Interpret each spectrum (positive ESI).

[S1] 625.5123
339.2646 100 C24H35O+
341.2516 80
269.2785 9
395.3298 7
313.2960 5
361.2592 5
343.4055 4
287.2166 4
267.1999 4
569.6837 3
533.6944 3
197.1611 3
157.1526 3
171.1348 2
189.1090 2
185.0999 2
201.1979 2
145.1877 2
147.0287 2
Result: Ion formula probably C41H69O4+. This scan alone may not settle the call. tR 47.7 min.

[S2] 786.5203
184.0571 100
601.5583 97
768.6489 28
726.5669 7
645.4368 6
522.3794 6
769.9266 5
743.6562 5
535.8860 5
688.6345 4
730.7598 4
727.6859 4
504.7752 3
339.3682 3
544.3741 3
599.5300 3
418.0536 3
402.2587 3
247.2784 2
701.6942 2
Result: Ion formula probably C42H77NO10P+. tR 48.1 min.

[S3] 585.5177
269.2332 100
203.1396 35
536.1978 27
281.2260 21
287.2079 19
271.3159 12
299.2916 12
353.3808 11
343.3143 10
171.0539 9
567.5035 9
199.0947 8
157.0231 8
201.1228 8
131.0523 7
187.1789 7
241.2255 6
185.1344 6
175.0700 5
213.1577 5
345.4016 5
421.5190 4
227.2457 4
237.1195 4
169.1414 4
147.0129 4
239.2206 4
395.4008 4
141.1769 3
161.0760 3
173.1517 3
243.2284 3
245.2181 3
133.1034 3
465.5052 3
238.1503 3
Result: Ion formula probably C39H69O3+. This scan alone may not settle the call. Some main peaks are unassigned, so the spectrum may be mixed. tR 48.2 min.

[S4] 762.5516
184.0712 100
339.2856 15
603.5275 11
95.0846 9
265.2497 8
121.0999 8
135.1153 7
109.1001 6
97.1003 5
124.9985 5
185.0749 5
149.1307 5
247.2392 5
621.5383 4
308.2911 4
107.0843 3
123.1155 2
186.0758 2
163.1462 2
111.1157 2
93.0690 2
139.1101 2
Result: Small ions: 135.1153 C10H15+, 121.0999 C9H13+, 109.1001 C8H13+, 97.1003 C7H13+, 95.0846 C7H11+. tR 47.5 min.

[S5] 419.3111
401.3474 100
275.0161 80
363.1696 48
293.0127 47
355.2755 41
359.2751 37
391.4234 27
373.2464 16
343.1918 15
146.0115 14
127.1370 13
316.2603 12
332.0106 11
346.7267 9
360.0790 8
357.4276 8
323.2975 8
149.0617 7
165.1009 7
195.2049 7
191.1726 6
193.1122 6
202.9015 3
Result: Ion formula C26H43O4+; adduct and structure open. This scan alone may not settle the call. Some main peaks are unassigned, so the spectrum may be mixed. tR 47.0 min.

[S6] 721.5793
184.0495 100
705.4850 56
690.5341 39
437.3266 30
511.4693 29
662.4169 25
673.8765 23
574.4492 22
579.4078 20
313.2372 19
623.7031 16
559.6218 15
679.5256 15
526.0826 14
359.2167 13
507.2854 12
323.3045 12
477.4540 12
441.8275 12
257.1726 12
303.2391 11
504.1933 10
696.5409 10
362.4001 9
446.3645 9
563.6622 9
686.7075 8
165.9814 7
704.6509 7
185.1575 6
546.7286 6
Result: Ion formula probably C39H82N2O7P+. This scan alone may not settle the call. tR 48.6 min.

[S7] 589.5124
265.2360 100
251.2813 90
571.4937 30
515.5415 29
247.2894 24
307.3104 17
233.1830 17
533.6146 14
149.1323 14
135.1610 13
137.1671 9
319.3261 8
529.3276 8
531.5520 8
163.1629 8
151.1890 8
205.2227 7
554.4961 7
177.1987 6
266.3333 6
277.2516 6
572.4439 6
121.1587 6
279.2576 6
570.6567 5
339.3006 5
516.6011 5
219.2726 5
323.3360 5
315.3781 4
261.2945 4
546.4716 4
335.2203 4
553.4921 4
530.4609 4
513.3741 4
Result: Ion formula C38H69O4+; adduct and structure open. This scan alone may not settle the call. Some main peaks are unassigned, so the spectrum may be mixed. tR 47.8 min.

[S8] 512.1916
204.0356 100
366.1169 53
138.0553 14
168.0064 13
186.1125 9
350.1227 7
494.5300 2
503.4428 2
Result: Ion formula C20H34NO14+; adduct and structure open. This scan alone may not settle the call. tR 47.8 min.

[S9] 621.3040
621.3021 100 C33H51O7P2+ (precursor)
433.1490 24 C19H31O7P2+
509.1787 22 C25H35O7P2+
271.2024 20 C19H27O+
565.2407 19 C29H43O7P2+ loss of C4H8
279.1111 18 C15H20O3P+
335.1732 11 C19H28O3P+
223.0490 11 C11H12O3P+
453.1176 9 C21H27O7P2+
215.1404 8 C15H19O+
297.1217 4 C15H22O4P+
377.0875 4 C15H23O7P2+
159.0784 4 C11H11O+
213.1614 3 C16H21+
243.1716 3 C17H23O+
147.1148 2 C11H15+
193.0393 2
241.1919 2 C18H25+
244.9940 2 C5H11O7P2+
295.1057 1 C15H20O4P+
321.0251 1 C11H15O7P2+
121.0998 1 C9H13+
397.0530 1
231.0748 1 C10H16O4P+
189.1614 1 C14H21+
241.0591 1 C11H14O4P+
353.1822 1
281.1282 1
287.1361 1
197.1303 1
239.0446 1
205.0383 1
175.0122 1
351.1749 1
231.1723 1
Result: Ion formula probably C33H51O7P2+. This scan alone may not settle the call. tR 48.6 min.

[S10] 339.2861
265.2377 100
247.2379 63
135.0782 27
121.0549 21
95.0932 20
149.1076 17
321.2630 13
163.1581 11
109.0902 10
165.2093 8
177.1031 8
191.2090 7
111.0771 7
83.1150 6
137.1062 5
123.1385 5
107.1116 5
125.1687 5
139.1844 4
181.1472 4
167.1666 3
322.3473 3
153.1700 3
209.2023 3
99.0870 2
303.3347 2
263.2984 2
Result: Ion formula C21H39O3+; adduct and structure open. This scan alone may not settle the call. Some main peaks are unassigned, so the spectrum may be mixed. tR 48.2 min.

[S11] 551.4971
239.1974 100 C15H27O2+
495.3398 22
221.2063 16
123.0335 15
533.5587 10
534.3150 10
137.1200 7
151.1660 7
125.1408 6
532.9301 4
297.2650 4
295.3134 4
165.1364 4
493.3022 3
267.1960 3
490.5884 2
Result: Ion formula C35H67O4+; adduct and structure open. Class: Glycerolipids. This scan alone may not settle the call. tR 48.5 min.

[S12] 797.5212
339.2854 100 C21H39O3+
459.2431 57 C21H41NaO7P+
120.9648 33
184.0712 20 C9H12O4+•
361.2671 12 C21H38NaO3+
195.0006 5 C3H9NaO6P+
222.0112 3
185.0748 2
441.2318 2
Result: Ion formula probably C42H79NaO10P+. tR 48.1 min.

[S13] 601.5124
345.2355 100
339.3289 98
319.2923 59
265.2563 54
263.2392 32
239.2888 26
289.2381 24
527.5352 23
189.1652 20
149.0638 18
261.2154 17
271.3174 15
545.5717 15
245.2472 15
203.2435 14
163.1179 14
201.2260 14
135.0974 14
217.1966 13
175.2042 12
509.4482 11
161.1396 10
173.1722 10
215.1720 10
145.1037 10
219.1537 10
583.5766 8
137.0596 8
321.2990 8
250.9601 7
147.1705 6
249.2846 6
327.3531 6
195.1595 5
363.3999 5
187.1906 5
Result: Ion formula probably C39H69O4+. This scan alone may not settle the call. tR 47.1 min.

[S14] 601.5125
601.5116 100 C39H69O4+ (precursor)
95.0846 80 C7H11+
313.2700 58 C19H37O3+
109.1000 53 C8H13+
121.0998 45 C9H13+
135.1152 33 C10H15+
123.1155 32 C9H15+
93.0689 27 C7H9+
107.0844 24 C8H11+
97.1002 20 C7H13+
265.2493 15 C18H33O+
149.1307 15 C11H17+
339.2853 15 C21H39O3+
163.1462 11 C12H19+
137.1309 11 C10H17+
133.1000 11 C10H13+
111.1155 10 C8H15+
119.0844 10 C9H11+
161.1306 9 C12H17+
239.2338 8 C16H31O+
91.0533 8 C7H7+
263.2336 8 C18H31O+
177.1610 8 C13H21+
147.1152 8 C11H15+
105.0689 7 C8H9+
97.0639 7 C6H9O+
247.2396 7 C18H31+
151.1466 6 C11H19+
175.1457 6 C13H19+
367.2805 5 C22H39O4+
165.1623 5 C12H21+
173.1312 5 C13H17+
159.1149 5 C12H15+
189.1613 5 C14H21+
131.0839 4 C10H11+
245.2221 4
Result: Ion formula probably C39H69O4+. tR 48.1 min.

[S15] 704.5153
184.0626 100
185.0788 14 C9H13O4+
688.3763 4
568.9338 4
579.4674 3
533.4431 3
441.5024 3
460.2632 2
687.3497 2
Result: Ion formula probably C38H75NO8P+. Class: Glycerophospholipids. tR 47.5 min.

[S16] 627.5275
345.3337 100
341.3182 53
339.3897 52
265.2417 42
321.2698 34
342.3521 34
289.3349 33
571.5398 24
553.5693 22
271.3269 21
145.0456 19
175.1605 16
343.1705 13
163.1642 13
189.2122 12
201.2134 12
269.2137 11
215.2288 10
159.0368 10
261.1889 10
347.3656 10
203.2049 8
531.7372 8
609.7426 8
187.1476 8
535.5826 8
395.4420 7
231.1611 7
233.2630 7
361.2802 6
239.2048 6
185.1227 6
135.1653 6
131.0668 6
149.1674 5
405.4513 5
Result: Ion formula C41H71O4+; adduct and structure open. This scan alone may not settle the call. tR 47.9 min.

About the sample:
Sample origin: Homo sapiens
Mass spectrometer: LTQ Orbitrap Velos
Preparation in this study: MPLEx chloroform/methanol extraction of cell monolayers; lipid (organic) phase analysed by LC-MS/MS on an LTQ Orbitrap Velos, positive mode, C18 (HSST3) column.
Strain: Calu-3
Treatment: pandemic H1N1 influenza virus (Cal04)
Extract: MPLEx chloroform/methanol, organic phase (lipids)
Time: 24 h
Method: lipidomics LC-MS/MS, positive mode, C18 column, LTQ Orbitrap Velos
Material: cultured lung cells, lipid extract
Dataset: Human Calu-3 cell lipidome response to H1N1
Tags: omics, lipidomics, H7N9
